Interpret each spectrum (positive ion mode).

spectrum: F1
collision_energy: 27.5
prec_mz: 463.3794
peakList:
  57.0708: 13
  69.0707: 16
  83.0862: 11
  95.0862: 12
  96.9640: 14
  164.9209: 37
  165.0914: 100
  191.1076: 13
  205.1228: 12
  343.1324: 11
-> By mass alone: 95.0862 C7H11+, 83.0862 C6H11+. No confident formula. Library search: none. Eluted at 3.8 min.

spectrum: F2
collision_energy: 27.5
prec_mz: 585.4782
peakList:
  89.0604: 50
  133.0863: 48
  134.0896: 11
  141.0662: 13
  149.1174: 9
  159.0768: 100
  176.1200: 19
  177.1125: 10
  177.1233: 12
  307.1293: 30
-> Tentative composition C30H66NO9+. The selected precursor is its M+1 isotope peak. Eluted at 3.8 min.

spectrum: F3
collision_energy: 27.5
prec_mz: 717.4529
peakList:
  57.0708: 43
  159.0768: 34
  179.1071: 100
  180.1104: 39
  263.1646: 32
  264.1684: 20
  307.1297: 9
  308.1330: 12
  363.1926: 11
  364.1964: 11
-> By mass alone: 159.0768 C6H11N2O3+. No confident formula. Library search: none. Eluted at 3.8 min.

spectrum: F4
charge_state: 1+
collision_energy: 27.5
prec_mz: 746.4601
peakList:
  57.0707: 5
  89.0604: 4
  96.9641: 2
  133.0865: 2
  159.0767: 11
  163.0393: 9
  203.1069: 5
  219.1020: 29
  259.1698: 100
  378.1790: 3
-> By mass alone: 159.0767 C6H11N2O3+. Ranked ion formulas (unconfirmed): C40H64N3O10+ (score 0.21, explains 92%). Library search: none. Eluted at 3.8 min.

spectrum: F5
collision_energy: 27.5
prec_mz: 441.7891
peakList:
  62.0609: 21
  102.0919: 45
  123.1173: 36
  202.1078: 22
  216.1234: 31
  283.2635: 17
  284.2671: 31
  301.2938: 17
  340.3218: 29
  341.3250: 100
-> By mass alone: 123.1173 C9H15+, 102.0919 C5H12NO+. No confident formula. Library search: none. The spectrum may be mixed. Eluted at 3.9 min.

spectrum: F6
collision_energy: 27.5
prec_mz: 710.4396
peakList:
  96.9626: 2
  159.0768: 19  # C6H11N2O3+
  203.1068: 4  # C13H15O2+
  259.1697: 100  # C17H23O2+
-> Ion C40H60N3O8+, likely [M+NH4]+ of C40H56N2O8; structure open. Eluted at 3.9 min.
Ranked candidates for C40H56N2O8 [M+NH4]+: CC(C)(C)c1cc(C=CC(=O)OCCNC(=O)C(=O)NCCOC(=O)C=Cc2cc(C(C)(C)C)c(O)c(C(C)(C)C)c2)cc(C(C)(C)C)c1O: 0.48 | none of these: 0.52

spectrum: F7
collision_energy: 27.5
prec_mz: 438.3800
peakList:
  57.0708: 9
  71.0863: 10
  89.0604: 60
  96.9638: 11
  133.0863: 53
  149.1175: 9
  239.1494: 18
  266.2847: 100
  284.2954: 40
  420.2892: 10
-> Ion C23H52NO6+, likely [M+NH4]+ of C23H48O6; structure open. Some main peaks are unassigned, so the spectrum may be mixed. Eluted at 3.9 min.

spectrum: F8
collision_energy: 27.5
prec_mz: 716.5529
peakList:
  57.0708: 47  # C4H9+
  71.0863: 31  # C5H11+
  85.1019: 21  # C6H13+
  89.0604: 100  # C4H9O2+
  133.0863: 60  # C6H13O3+
  149.1176: 23  # C7H17O3+
  159.0768: 38
  179.1071: 56  # C11H15O2+
  307.1293: 34
  308.1327: 29
-> Ion C36H78NO12+, likely [M+NH4]+ of C36H74O12; structure open. The spectrum may be mixed. Eluted at 3.9 min.
Ranked candidates for C36H74O12 [M+NH4]+: CCCCCCCCCCCCCCOCCOCCOCCOCCOCCOCCOCCOCCOCCOCCOCCO: 0.39 | CCCCCCCCCCCCOCC(CC)OCCOCCOCCOCCOCCOCCOCCOCCOCCOCCO: 0.10 | CCCCCCCCCCCCOCCCCOCCOCCOCCOCCOCCOCCOCCOCCOCCOCCO: 0.04 | CCCCCCCCOCCOCCOCCOCCOCCOCCOCCOCCOCCOCCOCCOCCCCCC: 0.03 | CCCCCCCOCCOCCOCCOCCOCCOCCOCCOCCOCCOCCOCCOCCCCCCC: 0.03 | none of these: 0.41

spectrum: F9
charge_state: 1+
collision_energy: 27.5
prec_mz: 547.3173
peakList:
  83.0499: 20  # C5H7O+
  89.0603: 6  # C4H9O2+
  101.0603: 9  # C5H9O2+
  113.0003: 100  # CH6O4P+
  173.0575: 18  # C4H14O5P+
  183.0420: 34  # C5H12O5P+
  213.0526: 40  # C6H14O6P+
  231.0631: 33
  259.0132: 10  # C6H13O7P2+
  343.1320: 8
-> Tentative composition C24H53O9P2+. Eluted at 3.9 min.

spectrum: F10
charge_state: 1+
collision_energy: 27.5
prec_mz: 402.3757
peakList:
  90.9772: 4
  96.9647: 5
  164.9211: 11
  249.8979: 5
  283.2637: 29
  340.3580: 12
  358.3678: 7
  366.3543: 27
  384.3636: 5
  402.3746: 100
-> Mass differences fit 2 H2O to 366.3543. No confident formula. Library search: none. Eluted at 3.9 min.

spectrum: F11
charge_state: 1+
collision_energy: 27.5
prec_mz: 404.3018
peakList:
  71.0863: 38  # C5H11+
  99.0811: 78  # C6H11O+
  117.0915: 22  # C6H13O2+
  177.1490: 2
  271.1910: 100  # C15H27O4+
-> Tentatively Tricaproin (C6:0), CCCCCC(=O)OCC(COC(=O)CCCCC)OC(=O)CCCCC (C21H38O6, [M+NH4]+). Eluted at 3.9 min.
Ranked candidates for C21H38O6 [M+NH4]+: Tricaproin (C6:0), CCCCCC(=O)OCC(COC(=O)CCCCC)OC(=O)CCCCC: 0.62 | none of these: 0.38

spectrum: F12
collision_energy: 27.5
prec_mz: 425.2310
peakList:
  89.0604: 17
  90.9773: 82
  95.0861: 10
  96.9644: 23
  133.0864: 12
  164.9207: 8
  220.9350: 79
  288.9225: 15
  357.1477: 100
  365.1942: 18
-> The ion is C21H38KO6+. This ion alone may not settle the call. Some main peaks are unassigned, so the spectrum may be mixed. Eluted at 3.9 min.

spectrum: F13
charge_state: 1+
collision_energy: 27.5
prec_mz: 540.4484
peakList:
  65.9334: 6
  69.0707: 3
  87.0448: 4  # C4H7O2+
  87.0812: 6  # C5H11O+
  89.0604: 100
  107.0708: 8  # C4H11O3+
  133.0863: 98
  149.1176: 18  # C7H17O3+
  177.1126: 21
  327.2022: 10  # C14H31O8+
-> Tentatively CCCCCCCCCCCCCCOCCOCCOCCOCCOCCOCCOCCO or a related isomer (C28H58O8, [M+NH4]+). Likely class: Organooxygen compounds. Eluted at 4.0 min.
Ranked candidates for C28H58O8 [M+NH4]+: CCCCCCCCCCCCCCOCCOCCOCCOCCOCCOCCOCCO: 0.58 | none of these: 0.42

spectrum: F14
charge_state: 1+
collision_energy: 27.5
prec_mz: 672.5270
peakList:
  57.0708: 32  # C4H9+
  69.0707: 9  # C5H9+
  71.0864: 34  # C5H11+
  73.0656: 9  # C4H9O+
  85.1019: 24  # C6H13+
  87.0447: 11  # C4H7O2+
  89.0604: 100  # C4H9O2+
  133.0863: 64  # C6H13O3+
  149.1178: 18  # C7H17O3+
  177.1126: 16  # C8H17O4+
-> Tentatively CCCCCCCCCCCCCCOCCOCCOCCOCCOCCOCCOCCOCCOCCOCCO or a related isomer (C34H70O11, [M+NH4]+). Likely class: Organooxygen compounds. Eluted at 4.0 min.
Ranked candidates for C34H70O11 [M+NH4]+: CCCCCCCCCCCCCCOCCOCCOCCOCCOCCOCCOCCOCCOCCOCCO: 0.58 | none of these: 0.42

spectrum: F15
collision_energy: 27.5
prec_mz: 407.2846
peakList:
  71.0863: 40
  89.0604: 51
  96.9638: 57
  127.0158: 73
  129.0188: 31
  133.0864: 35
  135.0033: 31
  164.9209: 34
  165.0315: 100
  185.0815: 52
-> The ion is C20H40NO7+. The selected precursor is its M+1 isotope peak. Eluted at 4.0 min.

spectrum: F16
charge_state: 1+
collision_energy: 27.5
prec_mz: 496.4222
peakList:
  87.0810: 4
  89.0604: 100
  104.1076: 11
  107.0708: 9  # C4H11O3+
  133.0863: 97
  149.1175: 18  # C7H17O3+
  177.1125: 25
  184.0737: 15
  195.1231: 5  # C8H19O5+
  283.1757: 25  # C12H27O7+
-> Ion C26H58NO7+, likely [M+NH4]+ of C26H54O7; structure open. Eluted at 4.1 min.
Ranked candidates for C26H54O7 [M+NH4]+: 3,6,9,12,15,18-Hexaoxadotriacontan-1-ol, CCCCCCCCCCCCCCOCCOCCOCCOCCOCCOCCO: 0.30 | CCCCCCCCCCCCC(C)OCCOCCOCCOCCOCCOCCO (in silico): 0.07 | none of these: 0.63

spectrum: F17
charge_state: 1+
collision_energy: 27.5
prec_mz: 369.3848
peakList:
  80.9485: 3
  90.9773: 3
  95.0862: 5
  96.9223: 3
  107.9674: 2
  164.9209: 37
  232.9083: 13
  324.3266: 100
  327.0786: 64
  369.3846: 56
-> Tentatively Stearamidopropyl dimethylamine, CCCCCCCCCCCCCCCCCC(=O)NCCCN(C)C or a related isomer (C23H48N2O, [M+H]+). Eluted at 4.1 min.

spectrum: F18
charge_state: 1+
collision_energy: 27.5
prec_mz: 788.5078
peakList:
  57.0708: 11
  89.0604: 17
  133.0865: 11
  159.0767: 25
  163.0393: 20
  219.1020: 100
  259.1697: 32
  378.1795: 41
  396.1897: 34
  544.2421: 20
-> By mass alone: 159.0767 C6H11N2O3+, 133.0865 C6H13O3+, 89.0604 C4H9O2+. Often a marker: 89.0604 (polyethylene glycol unit); isomers are possible. No confident formula. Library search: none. Eluted at 4.1 min.

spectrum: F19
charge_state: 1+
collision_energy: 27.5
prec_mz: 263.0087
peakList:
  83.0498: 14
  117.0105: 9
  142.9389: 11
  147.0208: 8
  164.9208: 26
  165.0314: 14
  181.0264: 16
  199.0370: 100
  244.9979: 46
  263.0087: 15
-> Mass differences fit H2O to 244.9979, H3PO4 to 165.0314. Ranked ion formulas (unconfirmed): C5H13O8P2+ (score 0.88, explains 65%). If right, neutral C5H12O8P2, [M+H]+. Under C5H13O8P2+: assigned ions: 244.9979 C5H11O7P2+, 181.0264 C5H10O5P+, 165.0314 C5H10O4P+, 83.0498 C5H7O+. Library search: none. Eluted at 4.1 min.

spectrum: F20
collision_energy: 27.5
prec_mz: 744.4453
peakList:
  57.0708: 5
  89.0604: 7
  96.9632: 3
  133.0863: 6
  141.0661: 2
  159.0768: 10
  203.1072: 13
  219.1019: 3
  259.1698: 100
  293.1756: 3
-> By mass alone: 159.0768 C6H11N2O3+, 133.0863 C6H13O3+, 89.0604 C4H9O2+. No confident formula. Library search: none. Eluted at 4.1 min.

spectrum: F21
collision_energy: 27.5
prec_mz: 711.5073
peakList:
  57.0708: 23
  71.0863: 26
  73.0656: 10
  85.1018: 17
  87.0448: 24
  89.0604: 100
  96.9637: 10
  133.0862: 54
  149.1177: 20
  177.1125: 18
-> By mass alone: 149.1177 C7H17O3+, 133.0862 C6H13O3+, 89.0604 C4H9O2+, 87.0448 C4H7O2+, 85.1018 C6H13+, 73.0656 C4H9O+. Often a marker: 133.0862 (polyethylene glycol unit), 89.0604 (polyethylene glycol unit); isomers are possible. Ranked ion formulas (unconfirmed): C40H71O10+ (score 0.19, explains 73%). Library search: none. Eluted at 4.2 min.

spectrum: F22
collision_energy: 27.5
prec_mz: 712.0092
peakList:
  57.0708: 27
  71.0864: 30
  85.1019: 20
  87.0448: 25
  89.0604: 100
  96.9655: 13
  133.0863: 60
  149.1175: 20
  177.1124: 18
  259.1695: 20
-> By mass alone: 149.1175 C7H17O3+, 133.0863 C6H13O3+, 89.0604 C4H9O2+, 87.0448 C4H7O2+, 85.1019 C6H13+. Often a marker: 133.0863 (polyethylene glycol unit), 89.0604 (polyethylene glycol unit); isomers are possible. No confident formula. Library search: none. Eluted at 4.2 min.

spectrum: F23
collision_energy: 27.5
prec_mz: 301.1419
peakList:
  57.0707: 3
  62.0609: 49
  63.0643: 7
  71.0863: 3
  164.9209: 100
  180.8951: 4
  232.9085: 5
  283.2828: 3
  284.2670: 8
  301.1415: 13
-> The ion is C16H22NaO4+. May be an in-source fragment. Some main peaks are unassigned, so the spectrum may be mixed. The spectrum may be mixed. Eluted at 4.2 min.

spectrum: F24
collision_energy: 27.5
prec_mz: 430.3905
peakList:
  90.9773: 6
  96.9633: 3
  158.9644: 6
  164.9208: 3
  174.1493: 3
  226.9519: 2
  294.8789: 3
  311.2950: 100  # C20H39O2+
  430.3903: 13  # precursor
-> The ion is C25H52NO4+. Likely class: Fatty Acyls. This scan alone may not settle the call. Eluted at 4.2 min.

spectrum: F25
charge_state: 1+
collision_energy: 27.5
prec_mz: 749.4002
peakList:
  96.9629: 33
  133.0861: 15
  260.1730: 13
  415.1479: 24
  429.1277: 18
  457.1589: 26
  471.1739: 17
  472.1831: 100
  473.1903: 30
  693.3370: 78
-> By mass alone: 133.0861 C6H13O3+. No confident formula. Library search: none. Eluted at 4.3 min.

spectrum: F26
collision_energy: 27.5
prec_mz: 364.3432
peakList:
  57.0707: 25  # C4H9+
  80.9486: 23
  89.0604: 88
  90.9773: 17
  133.0862: 19
  139.0426: 70
  149.1176: 18  # C7H17O3+
  151.0968: 100  # C6H15O4+
  164.9207: 34
  306.8521: 40
-> Tentatively 2-[2-(2-tetradecoxyethoxy)ethoxy]ethanol, CCCCCCCCCCCCCCOCCOCCOCCO or a related isomer (C20H42O4, [M+NH4]+). Eluted at 4.3 min.
Ranked candidates for C20H42O4 [M+NH4]+: 2-[2-(2-tetradecoxyethoxy)ethoxy]ethanol, CCCCCCCCCCCCCCOCCOCCOCCO: 0.54 | 2-[2-(2-tetradecan-2-yloxyethoxy)ethoxy]ethanol, CCCCCCCCCCCCC(C)OCCOCCOCCO: 0.03 | none of these: 0.43

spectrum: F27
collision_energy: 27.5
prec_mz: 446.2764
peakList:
  83.0863: 54  # C6H11+
  111.0446: 54  # C6H7O2+
  129.0551: 100  # C6H9O3+
  147.0656: 87  # C6H11O4+
  164.9208: 36
  165.0915: 25  # C10H13O2+
  183.1020: 36  # C10H15O3+
  201.1126: 60  # C10H17O4+
  211.1336: 63  # C12H19O3+
  229.1440: 68  # C12H21O4+
-> Ion C22H40NO8+, likely [M+NH4]+ of C22H36O8; structure open. Eluted at 4.3 min.
Ranked candidates for C22H36O8 [M+NH4]+: O=C1CCCCC(=O)OCCCCOC(=O)CCCCC(=O)OCCCCCCO1 (in silico): 0.10 | CC1(C)COC(=O)CCCCC(=O)OCC(C)(C)COC(=O)CCCCC(=O)OC1: 0.06 | none of these: 0.84

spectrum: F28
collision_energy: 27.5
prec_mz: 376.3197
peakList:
  57.0707: 3  # C4H9+
  95.0861: 4  # C7H11+
  96.9647: 4
  109.1015: 3  # C8H13+
  121.1017: 3  # C9H13+
  135.1171: 8  # C10H15+
  151.0970: 4
  164.9209: 12
  222.8789: 5
  376.3194: 100  # precursor
-> The ion is C22H43NNaO2+. This ion alone may not settle the call. Eluted at 4.3 min.

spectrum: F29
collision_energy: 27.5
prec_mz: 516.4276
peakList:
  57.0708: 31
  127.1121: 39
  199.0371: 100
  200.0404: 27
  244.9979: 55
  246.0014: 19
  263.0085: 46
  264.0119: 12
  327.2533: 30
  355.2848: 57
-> The ion is C29H58NO6+. Eluted at 4.4 min.

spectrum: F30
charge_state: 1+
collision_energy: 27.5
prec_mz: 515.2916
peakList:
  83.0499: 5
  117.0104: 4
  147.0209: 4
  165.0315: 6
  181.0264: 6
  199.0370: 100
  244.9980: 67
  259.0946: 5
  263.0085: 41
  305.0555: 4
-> Ranked ion formulas (unconfirmed): C23H49O8P2+ (score 0.42, explains 92%). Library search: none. Eluted at 4.4 min.

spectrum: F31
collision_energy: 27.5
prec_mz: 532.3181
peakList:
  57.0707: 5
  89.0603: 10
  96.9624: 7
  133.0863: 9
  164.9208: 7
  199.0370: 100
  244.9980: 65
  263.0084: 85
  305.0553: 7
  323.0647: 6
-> By mass alone: 133.0863 C6H13O3+, 89.0603 C4H9O2+. Ranked ion formulas (unconfirmed): C23H52NO8P2+ (score 0.16, explains 68%). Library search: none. Eluted at 4.4 min.

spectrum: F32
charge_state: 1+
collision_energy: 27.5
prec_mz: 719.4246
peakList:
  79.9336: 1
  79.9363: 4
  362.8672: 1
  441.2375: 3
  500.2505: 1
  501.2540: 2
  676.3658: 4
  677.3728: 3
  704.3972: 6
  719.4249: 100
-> Tentative composition C40H60N2NaO8+. This ion alone may not settle the call. Eluted at 4.5 min.

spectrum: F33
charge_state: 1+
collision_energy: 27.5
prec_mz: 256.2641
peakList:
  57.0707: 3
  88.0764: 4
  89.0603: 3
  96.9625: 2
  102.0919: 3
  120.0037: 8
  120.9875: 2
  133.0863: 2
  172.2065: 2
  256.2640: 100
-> Ion C16H34NO+, likely [M+H]+ of C16H33NO; structure open. Eluted at 4.5 min.

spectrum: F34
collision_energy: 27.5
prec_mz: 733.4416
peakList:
  89.0604: 2
  96.9639: 1
  133.0864: 1
  441.2369: 1  # C23H34N2NaO5+
  455.2534: 1  # C24H36N2NaO5+
  733.4412: 100  # precursor
-> Ion C41H62N2NaO8+, likely [M+Na]+ of C41H62N2O8; structure open. This ion alone may not settle the call. Eluted at 4.5 min.

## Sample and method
Source: Homo sapiens
Instrument: Thermo Q Exactive Orbitrap
Run details: clinical group: healthy; extract: acetonitrile phase (polar lipids); material: adipose tissue; chromatography: Reversed phase; Thermo Accucore C18 (150 x 2.1mm,2.6um); sample source: Abdominal WAT; extraction phase: ACN
Project: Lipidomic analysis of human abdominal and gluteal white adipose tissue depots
